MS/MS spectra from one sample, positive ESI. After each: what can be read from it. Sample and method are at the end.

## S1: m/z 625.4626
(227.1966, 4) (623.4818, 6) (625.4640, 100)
Composition C34H66NaO8+; not identified further. Another ion of the same compound would help confirm this. Observed at 12.2 min.

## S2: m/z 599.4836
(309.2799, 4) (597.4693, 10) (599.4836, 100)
Ion formula probably C35H67O7+. A better scan would help confirm this. Observed at 12.2 min.

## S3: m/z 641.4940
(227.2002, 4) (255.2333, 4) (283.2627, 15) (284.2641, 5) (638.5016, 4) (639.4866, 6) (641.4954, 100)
Ion formula probably C35H70NaO8+. A better scan would help confirm this. Estimated probability 0.69. Observed at 12.3 min.
Peak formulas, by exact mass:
  m/z 641.4954 C35H70NaO8+ (precursor)
  m/z 283.2627 C18H35O2+
  m/z 255.2333 C16H31O2+
  m/z 227.2002 C14H27O2+
Possible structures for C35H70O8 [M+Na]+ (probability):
  CCCCCCCCCCCCCCCC(=O)OCCOCCOCCOCCOCCOCCOCCCCCCC 29%
  other 71%

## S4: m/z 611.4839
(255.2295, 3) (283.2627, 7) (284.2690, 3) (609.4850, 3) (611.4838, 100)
Ion formula probably C34H68NaO7+. Estimated probability 0.66. Observed at 12.7 min.
Peak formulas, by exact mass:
  m/z 611.4838 C34H68NaO7+ (precursor)
  m/z 283.2627 C18H35O2+
  m/z 255.2295 C16H31O2+
Possible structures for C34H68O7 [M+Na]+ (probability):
  CCCCCCCCCCCCCCCC(=O)OCCOCCOCCOCCOCCOCCCCCCCC 18%
  CCCCCCCCCCCCCCCCCC(=O)OCCOCCOCCOCCOCCOCCCCCC 12%
  other 70%

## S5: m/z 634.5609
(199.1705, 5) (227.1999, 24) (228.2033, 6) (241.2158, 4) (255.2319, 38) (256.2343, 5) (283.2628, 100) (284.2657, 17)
Ion formula probably C36H76NO7+. Estimated probability 0.66. Observed at 13.4 min.
Peak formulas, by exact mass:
  m/z 283.2628 C18H35O2+
  m/z 255.2319 C16H31O2+
  m/z 241.2158 C15H29O2+
  m/z 227.1999 C14H27O2+
  m/z 199.1705 C12H23O2+
Possible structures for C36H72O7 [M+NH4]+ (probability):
  CCCCCCCCCCCCCCCC(=O)OCCOCCOCCOCCOCCOCCCCCCCCCC 42%
  other 58%

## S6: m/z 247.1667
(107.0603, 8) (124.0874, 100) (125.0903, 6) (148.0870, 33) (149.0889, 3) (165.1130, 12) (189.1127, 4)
Ion formula probably C12H19N6+. Estimated probability 0.74. Observed at 14.2 min.
Peak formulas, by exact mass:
  m/z 165.1130 C8H13N4+ loss of C4H6N2
  m/z 148.0870 C8H10N3+ loss of C4H9N3
  m/z 124.0874 C6H10N3+
  m/z 107.0603 C6H7N2+

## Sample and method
Species named by the depositors: Homo sapiens
Acquired on: maXis
Sample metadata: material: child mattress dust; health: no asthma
Dataset: Mattress Dust
